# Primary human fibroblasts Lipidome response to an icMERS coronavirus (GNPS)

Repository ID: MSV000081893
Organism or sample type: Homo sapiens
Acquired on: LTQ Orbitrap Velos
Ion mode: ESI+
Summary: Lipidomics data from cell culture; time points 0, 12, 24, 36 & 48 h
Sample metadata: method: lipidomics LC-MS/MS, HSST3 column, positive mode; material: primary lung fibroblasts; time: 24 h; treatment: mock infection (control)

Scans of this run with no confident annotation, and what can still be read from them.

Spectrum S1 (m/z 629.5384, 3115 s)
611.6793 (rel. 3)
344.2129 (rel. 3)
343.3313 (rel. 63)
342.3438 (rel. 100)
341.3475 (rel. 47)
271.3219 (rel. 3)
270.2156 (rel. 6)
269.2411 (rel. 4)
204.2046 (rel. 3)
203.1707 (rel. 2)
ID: Best ion formula, uncertain: C41H71O4+. The selected precursor is its M+2 isotope peak.

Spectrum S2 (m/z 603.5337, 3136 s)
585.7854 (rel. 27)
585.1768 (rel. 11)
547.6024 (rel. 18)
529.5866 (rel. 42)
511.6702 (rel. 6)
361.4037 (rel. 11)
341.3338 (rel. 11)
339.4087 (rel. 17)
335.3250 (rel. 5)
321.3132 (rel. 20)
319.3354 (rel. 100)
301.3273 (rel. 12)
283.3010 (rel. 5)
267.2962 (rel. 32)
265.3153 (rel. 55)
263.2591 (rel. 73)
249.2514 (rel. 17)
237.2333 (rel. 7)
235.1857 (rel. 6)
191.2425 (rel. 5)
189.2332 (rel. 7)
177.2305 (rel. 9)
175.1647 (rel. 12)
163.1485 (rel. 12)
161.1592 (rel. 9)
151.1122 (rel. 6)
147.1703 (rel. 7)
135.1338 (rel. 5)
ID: Composition C39H71O4+; not identified further. This scan alone may not settle the call.

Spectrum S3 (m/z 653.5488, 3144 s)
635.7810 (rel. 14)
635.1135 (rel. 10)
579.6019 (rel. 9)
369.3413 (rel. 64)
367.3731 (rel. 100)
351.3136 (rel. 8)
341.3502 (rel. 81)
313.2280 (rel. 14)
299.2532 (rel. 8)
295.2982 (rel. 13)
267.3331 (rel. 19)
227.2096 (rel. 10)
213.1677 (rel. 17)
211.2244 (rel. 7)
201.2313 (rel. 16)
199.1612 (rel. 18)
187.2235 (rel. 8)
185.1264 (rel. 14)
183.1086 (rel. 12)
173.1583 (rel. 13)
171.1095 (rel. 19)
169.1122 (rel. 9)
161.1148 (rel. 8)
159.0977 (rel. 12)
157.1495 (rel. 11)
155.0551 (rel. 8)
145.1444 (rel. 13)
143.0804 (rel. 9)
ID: Composition C43H73O4+; not identified further. This scan alone may not settle the call.

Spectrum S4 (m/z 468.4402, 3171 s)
468.4397 (rel. 100) precursor
412.3777 (rel. 3) C25H50NO3+ (loss of C4H8)
368.3514 (rel. 85) C23H46NO2+ (loss of C6H12O)
328.3203 (rel. 20) C20H42NO2+ (loss of C9H16O)
311.2939 (rel. 19) C20H39O2+ (loss of C9H19NO)
123.1167 (rel. 3)
ID: Best ion formula, uncertain: C29H58NO3+. Estimated probability 0.60.
Possible structures for C29H57NO3 [M+H]+ (probability): CCCCCCCCCCCCCCCCCC(=O)OCCN1C(C)(C)CC(O)CC1(C)C (0.40) | something else (0.60)

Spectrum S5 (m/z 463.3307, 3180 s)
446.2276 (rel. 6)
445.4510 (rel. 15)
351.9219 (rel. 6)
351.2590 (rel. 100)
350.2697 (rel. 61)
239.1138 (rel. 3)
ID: Composition C30H43N2O2+; not identified further. This scan alone may not settle the call.

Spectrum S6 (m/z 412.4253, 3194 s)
395.3863 (rel. 30)
394.4038 (rel. 56)
382.4072 (rel. 11)
370.3665 (rel. 7)
368.3499 (rel. 8)
366.3802 (rel. 19) C23H48N3+ (loss of C2H6O)
355.3705 (rel. 21) C22H47N2O+ (loss of C3H7N)
351.3623 (rel. 9) C24H47O+ (loss of CH7N3)
348.7823 (rel. 5)
340.3929 (rel. 40) C23H50N+ (loss of C2H4N2O)
328.3163 (rel. 9)
310.3594 (rel. 5)
301.1395 (rel. 62)
300.3247 (rel. 100) C19H42NO+ (loss of C6H12N2)
296.3332 (rel. 6) C20H42N+ (loss of C5H12N2O)
282.3141 (rel. 13) C19H40N+ (loss of C6H14N2O)
270.2793 (rel. 5) C17H36NO+ (loss of C8H18N2)
262.0496 (rel. 5)
189.0146 (rel. 12)
184.8088 (rel. 5)
171.0047 (rel. 8)
121.0843 (rel. 5)
111.1159 (rel. 8) C8H15+
109.1006 (rel. 9) C8H13+
106.9064 (rel. 6)
106.8765 (rel. 5)
97.1008 (rel. 11) C7H13+
95.0853 (rel. 11) C7H11+
ID: Best ion formula, uncertain: C25H54N3O+. This scan alone may not settle the call. Estimated probability 0.81.

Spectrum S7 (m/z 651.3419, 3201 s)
594.3720 (rel. 13)
539.2511 (rel. 5) C27H39O11+ (loss of C7H12O)
537.3045 (rel. 5) C29H45O9+ (loss of C5H6O3)
322.0135 (rel. 100)
295.2974 (rel. 16) C20H39O+
277.2868 (rel. 10) C20H37+
267.2712 (rel. 5)
184.0729 (rel. 15)
161.1321 (rel. 4) C12H17+
151.1483 (rel. 8) C11H19+
145.1013 (rel. 7) C11H13+
137.1322 (rel. 18) C10H17+
133.1006 (rel. 6) C10H13+
131.0853 (rel. 11) C10H11+
125.1329 (rel. 6) C9H17+
123.1166 (rel. 38) C9H15+
121.1011 (rel. 8) C9H13+
119.0853 (rel. 10) C9H11+
117.0698 (rel. 8) C9H9+
111.1165 (rel. 29) C8H15+
109.1010 (rel. 71) C8H13+
107.0854 (rel. 6) C8H11+
106.8843 (rel. 5)
105.0698 (rel. 7) C8H9+
97.1011 (rel. 47) C7H13+
95.0854 (rel. 90) C7H11+
93.0695 (rel. 10) C7H9+
91.0543 (rel. 10) C7H7+
ID: Best ion formula, uncertain: C34H51O12+. This spectrum alone may not be enough to confirm it. Estimated probability 0.61.

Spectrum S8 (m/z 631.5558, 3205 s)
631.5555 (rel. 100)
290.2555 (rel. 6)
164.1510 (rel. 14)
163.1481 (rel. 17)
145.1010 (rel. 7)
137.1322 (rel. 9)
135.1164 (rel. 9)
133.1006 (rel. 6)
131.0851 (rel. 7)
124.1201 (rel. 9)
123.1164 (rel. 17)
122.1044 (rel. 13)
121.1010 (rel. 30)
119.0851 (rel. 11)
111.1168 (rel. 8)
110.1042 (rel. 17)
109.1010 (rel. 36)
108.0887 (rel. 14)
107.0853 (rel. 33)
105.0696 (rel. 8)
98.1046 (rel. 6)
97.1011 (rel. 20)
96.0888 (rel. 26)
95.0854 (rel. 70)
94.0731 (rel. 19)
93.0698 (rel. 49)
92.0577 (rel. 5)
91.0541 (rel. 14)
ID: By mass alone: 111.1168 C8H15+, 97.1011 C7H13+.

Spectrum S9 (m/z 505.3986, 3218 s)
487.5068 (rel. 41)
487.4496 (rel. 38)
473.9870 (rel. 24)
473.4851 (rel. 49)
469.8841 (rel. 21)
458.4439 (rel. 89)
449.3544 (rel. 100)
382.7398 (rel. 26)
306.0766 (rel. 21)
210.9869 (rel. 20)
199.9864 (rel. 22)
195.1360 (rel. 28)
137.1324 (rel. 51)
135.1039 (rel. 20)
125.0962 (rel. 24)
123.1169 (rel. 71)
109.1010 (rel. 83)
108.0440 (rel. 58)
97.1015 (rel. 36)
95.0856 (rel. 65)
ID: By mass alone: 137.1324 C10H17+, 123.1169 C9H15+, 97.1015 C7H13+, 95.0856 C7H11+.

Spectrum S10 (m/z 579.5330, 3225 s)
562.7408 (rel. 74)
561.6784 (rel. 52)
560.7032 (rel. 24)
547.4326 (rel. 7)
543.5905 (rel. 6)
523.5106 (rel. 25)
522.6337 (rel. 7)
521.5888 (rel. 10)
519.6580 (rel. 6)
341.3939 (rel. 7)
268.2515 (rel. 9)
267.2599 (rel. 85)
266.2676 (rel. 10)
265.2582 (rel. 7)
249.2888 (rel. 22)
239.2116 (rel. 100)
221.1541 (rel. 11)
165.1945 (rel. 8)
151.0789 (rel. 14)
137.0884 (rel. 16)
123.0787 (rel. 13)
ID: Composition C37H71O4+; not identified further. This scan alone may not settle the call.

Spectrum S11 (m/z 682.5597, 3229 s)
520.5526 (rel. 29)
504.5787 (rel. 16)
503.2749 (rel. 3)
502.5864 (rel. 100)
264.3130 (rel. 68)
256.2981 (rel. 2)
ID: Composition C40H76NO7+; not identified further. This scan alone may not settle the call. Much of the strong signal is not assigned to this ion.

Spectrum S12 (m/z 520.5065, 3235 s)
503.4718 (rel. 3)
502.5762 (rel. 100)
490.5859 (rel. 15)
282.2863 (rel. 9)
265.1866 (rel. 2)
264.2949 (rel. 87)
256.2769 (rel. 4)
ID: Composition C34H66NO2+; not identified further. This scan alone may not settle the call. Much of the strong signal is not assigned to this ion.

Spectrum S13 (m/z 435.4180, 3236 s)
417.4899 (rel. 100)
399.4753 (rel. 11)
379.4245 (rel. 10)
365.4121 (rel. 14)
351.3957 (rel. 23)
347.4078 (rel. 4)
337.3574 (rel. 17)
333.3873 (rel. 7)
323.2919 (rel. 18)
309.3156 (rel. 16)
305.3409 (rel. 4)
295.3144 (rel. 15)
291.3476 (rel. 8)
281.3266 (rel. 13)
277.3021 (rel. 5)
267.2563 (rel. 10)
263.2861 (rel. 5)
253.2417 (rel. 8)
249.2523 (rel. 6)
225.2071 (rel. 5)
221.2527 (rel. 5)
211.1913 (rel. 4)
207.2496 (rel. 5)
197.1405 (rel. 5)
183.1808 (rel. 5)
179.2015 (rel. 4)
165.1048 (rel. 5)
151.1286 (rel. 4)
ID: Composition C29H55O2+; not identified further. This scan alone may not settle the call. Much of the strong signal is not assigned to this ion.

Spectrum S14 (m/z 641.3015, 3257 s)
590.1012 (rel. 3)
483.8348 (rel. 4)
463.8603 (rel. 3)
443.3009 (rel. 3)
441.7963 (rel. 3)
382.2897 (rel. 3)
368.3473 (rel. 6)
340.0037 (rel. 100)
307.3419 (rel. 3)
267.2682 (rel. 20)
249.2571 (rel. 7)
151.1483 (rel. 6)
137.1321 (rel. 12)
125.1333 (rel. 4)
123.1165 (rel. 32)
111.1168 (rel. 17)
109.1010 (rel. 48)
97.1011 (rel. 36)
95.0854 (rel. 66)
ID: By mass alone: 151.1483 C11H19+, 111.1168 C8H15+, 97.1011 C7H13+.

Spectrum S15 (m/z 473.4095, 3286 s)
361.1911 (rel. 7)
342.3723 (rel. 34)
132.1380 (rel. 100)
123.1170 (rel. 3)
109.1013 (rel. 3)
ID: Tentative formulas, best first: C30H53N2O2+ 0.74. Top candidate: [M+H]+ of C30H52N2O2. Assuming C30H53N2O2+: assigned ions: 342.3723 C22H48NO+, 132.1380 C7H18NO+.

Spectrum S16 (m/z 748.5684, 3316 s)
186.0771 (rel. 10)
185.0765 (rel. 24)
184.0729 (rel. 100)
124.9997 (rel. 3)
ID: Tentative formulas, best first: C42H79NNaO8+ 0.15.

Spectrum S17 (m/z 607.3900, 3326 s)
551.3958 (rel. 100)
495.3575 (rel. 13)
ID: Likely formula C38H55O4P ([M+H]+, ion C38H56O4P+). This scan alone may not settle the call. Estimated probability 0.84.
Possible structures for C38H55O4P [M+H]+ (probability): CC(C)(C)c1ccc(OP(=O)(Oc2ccc(C(C)(C)C)cc2C(C)(C)C)Oc2ccc(C(C)(C)C)cc2C(C)(C)C)cc1 (in silico) (0.12) | (2-tert-butylphenyl) bis(2,4-ditert-butylphenyl) phosphate, CC(C)(C)c1ccc(OP(=O)(Oc2ccccc2C(C)(C)C)Oc2ccc(C(C)(C)C)cc2C(C)(C)C)c(C(C)(C)C)c1 (0.03) | something else (0.85)

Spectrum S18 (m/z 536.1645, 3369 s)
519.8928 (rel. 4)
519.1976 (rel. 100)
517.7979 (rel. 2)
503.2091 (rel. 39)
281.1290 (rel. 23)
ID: Likely siloxane background ion. This scan alone may not settle the call. Estimated probability 0.93.

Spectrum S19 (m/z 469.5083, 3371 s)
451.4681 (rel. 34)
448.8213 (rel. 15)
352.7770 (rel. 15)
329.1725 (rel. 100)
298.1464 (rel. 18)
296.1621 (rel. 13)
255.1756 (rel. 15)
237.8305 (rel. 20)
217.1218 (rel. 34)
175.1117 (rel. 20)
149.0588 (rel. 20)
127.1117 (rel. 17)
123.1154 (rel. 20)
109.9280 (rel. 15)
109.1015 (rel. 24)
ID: Best ion formula, uncertain: C30H65N2O+. This scan alone may not settle the call.
